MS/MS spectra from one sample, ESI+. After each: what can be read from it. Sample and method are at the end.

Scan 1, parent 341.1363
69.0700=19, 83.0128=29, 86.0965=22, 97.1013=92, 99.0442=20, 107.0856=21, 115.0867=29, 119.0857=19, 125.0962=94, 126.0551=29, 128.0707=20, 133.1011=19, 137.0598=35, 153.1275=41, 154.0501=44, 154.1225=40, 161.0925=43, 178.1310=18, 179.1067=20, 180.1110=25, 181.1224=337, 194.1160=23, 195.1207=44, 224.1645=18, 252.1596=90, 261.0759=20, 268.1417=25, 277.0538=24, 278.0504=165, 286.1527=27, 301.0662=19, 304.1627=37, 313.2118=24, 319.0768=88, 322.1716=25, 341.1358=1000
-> Tentative composition C18H22NaO5+. A better scan would help confirm this. Confidence 0.68. Retention time: 3.8 min.
Annotated peaks: 341.1358 = precursor; 261.0759 = C14H13O5+ (C4H9Na lost); 181.1224 = C11H17O2+; 179.1067 = C11H15O2+; 153.1275 = C10H17O+; 137.0598 = C8H9O2+; 133.1011 = C10H13+; 125.0962 = C8H13O+; 119.0857 = C9H11+; 107.0856 = C8H11+; 99.0442 = C5H7O2+; 97.1013 = C7H13+; 83.0128 = C4H3O2+; 69.0700 = C5H9+

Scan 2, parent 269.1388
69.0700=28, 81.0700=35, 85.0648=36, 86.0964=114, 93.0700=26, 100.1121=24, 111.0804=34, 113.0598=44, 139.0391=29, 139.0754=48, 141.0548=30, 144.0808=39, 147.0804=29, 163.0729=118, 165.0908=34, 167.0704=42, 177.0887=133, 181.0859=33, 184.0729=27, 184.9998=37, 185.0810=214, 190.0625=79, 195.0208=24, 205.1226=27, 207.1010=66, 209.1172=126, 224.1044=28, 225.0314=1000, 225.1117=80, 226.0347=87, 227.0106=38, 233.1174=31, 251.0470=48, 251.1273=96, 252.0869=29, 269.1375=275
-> Likely calcium adduct ion: CaC8H25N2O5+. Confidence 0.52. Retention time: 3.8 min.

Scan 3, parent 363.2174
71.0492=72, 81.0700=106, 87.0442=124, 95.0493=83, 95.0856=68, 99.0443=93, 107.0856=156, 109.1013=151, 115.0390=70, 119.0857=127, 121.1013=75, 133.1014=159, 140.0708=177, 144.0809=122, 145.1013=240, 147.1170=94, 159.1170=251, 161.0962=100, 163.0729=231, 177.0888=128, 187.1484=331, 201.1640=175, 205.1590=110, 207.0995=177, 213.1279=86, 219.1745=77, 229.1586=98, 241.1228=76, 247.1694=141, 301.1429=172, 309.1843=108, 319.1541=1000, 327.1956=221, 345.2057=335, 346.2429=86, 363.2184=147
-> Ion C21H31O5+, likely [M+H]+ of C21H30O5; structure open. Confidence 0.75. Retention time: 3.7 min.
Annotated peaks: 363.2184 = precursor; 345.2057 = C21H29O4+ (H2O lost); 327.1956 = C21H27O3+ (2 H2O lost); 319.1541 = C18H23O5+ (C3H8 lost); 309.1843 = C21H25O2+ (3 H2O lost); 301.1429 = C18H21O4+ (C3H10O lost); 247.1694 = C16H23O2+; 229.1586 = C16H21O+; 219.1745 = C15H23O+; 213.1279 = C15H17O+; 205.1590 = C14H21O+; 201.1640 = C15H21+; 187.1484 = C14H19+; 161.0962 = C11H13O+; 159.1170 = C12H15+; 147.1170 = C11H15+; 145.1013 = C11H13+; 133.1014 = C10H13+; 121.1013 = C9H13+; 119.0857 = C9H11+; 115.0390 = C5H7O3+; 109.1013 = C8H13+; 107.0856 = C8H11+; 99.0443 = C5H7O2+; 95.0856 = C7H11+; 95.0493 = C6H7O+; 87.0442 = C4H7O2+; 81.0700 = C6H9+; 71.0492 = C4H7O+

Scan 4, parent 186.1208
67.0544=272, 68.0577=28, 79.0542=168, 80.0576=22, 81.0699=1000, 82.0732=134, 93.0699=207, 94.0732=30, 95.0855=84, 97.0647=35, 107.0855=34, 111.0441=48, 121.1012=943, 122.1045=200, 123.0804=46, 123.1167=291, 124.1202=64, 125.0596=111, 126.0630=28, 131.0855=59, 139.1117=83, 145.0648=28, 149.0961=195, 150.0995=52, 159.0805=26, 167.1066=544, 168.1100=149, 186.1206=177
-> Ion C10H17O3+, likely [M+H]+ of C10H16O3; structure open. The selected precursor is its M+1 isotope peak. Confidence 0.88. Retention time: 3.8 min.

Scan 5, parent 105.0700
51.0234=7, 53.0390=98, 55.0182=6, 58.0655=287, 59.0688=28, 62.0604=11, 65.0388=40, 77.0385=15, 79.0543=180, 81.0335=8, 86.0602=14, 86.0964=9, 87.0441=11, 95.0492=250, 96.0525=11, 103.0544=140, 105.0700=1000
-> Ion formula C8H9+; adduct and structure open. Retention time: 3.8 min.

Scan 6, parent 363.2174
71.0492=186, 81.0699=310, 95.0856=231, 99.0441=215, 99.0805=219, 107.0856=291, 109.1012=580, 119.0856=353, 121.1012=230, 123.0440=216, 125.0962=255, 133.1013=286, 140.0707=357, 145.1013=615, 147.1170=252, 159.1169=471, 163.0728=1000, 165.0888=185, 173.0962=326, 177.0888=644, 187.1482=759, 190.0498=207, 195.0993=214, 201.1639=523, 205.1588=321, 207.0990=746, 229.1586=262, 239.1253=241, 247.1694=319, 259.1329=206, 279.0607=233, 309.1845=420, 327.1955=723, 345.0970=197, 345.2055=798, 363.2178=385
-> Ion C21H31O5+, likely [M+H]+ of C21H30O5; structure open. Confidence 0.75. Retention time: 3.5 min.
Annotated peaks: 363.2178 = precursor; 345.2055 = C21H29O4+ (H2O lost); 327.1955 = C21H27O3+ (2 H2O lost); 309.1845 = C21H25O2+ (3 H2O lost); 259.1329 = C16H19O3+; 247.1694 = C16H23O2+; 229.1586 = C16H21O+; 205.1588 = C14H21O+; 201.1639 = C15H21+; 187.1482 = C14H19+; 173.0962 = C12H13O+; 159.1169 = C12H15+; 147.1170 = C11H15+; 145.1013 = C11H13+; 133.1013 = C10H13+; 125.0962 = C8H13O+; 123.0440 = C7H7O2+; 121.1012 = C9H13+; 119.0856 = C9H11+; 109.1012 = C8H13+; 107.0856 = C8H11+; 99.0805 = C6H11O+; 99.0441 = C5H7O2+; 95.0856 = C7H11+; 81.0699 = C6H9+; 71.0492 = C4H7O+

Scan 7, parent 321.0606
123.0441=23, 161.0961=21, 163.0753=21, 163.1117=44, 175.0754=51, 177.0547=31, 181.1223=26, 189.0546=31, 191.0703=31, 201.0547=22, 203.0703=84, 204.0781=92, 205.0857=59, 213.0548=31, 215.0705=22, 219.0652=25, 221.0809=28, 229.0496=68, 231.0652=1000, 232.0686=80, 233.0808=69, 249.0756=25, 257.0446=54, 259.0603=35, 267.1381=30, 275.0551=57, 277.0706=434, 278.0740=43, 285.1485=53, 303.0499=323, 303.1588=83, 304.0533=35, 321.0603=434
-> Tentatively alternarian acid, COc1cc(O)c(C(=O)O)c(-c2c(C)cc(C(=O)O)oc2=O)c1 or a related isomer (C15H12O8, [M+H]+). Confidence 0.55. Retention time: 3.8 min.
Annotated peaks: 321.0603 = precursor; 303.0499 = C15H11O7+ (H2O lost); 277.0706 = C14H13O6+ (CO2 lost); 275.0551 = C14H11O6+ (CH2O2 lost); 257.0446 = C14H9O5+ (CH2O2 + H2O lost); 233.0808 = C13H13O4+ (C2O4 lost); 231.0652 = C13H11O4+ (C2H2O4 lost); 229.0496 = C13H9O4+ (C2H4O4 lost); 205.0857 = C12H13O3+; 203.0703 = C12H11O3+; 175.0754 = C11H11O2+
Candidates for C15H12O8 [M+H]+, with the chance of each: alternarian acid, COc1cc(O)c(C(=O)O)c(-c2c(C)cc(C(=O)O)oc2=O)c1, p=0.10; Alternatain B, COc1cc(O)c(C(=O)O)c(-c2cc(=O)oc(C(=O)O)c2C)c1, p=0.05; not listed, p=0.85

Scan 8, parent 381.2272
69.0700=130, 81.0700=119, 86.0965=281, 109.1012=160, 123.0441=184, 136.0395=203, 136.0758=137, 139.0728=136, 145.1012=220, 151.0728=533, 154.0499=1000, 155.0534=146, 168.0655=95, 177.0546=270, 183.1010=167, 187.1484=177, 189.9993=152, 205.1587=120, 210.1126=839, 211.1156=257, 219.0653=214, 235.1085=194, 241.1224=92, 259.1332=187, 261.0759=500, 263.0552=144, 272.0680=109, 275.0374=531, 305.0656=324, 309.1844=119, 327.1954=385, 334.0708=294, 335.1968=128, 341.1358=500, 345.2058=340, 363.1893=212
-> Losses from the precursor: 2 H2O to 345.2058, 3 H2O to 327.1954. Small ions: 168.0655 C8H10NO3+, 154.0499 C7H8NO3+, 145.1012 C11H13+, 136.0758 C8H10NO+, 123.0441 C7H7O2+, 109.1012 C8H13+, 86.0965 C5H12N+, 81.0700 C6H9+, 69.0700 C5H9+. No formula scored well. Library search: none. Retention time: 3.6 min.

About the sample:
Mass spectrometer: Q Exactive
Sample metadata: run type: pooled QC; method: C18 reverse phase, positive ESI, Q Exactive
Dataset: Chemical and Genetic Fungal Diversity
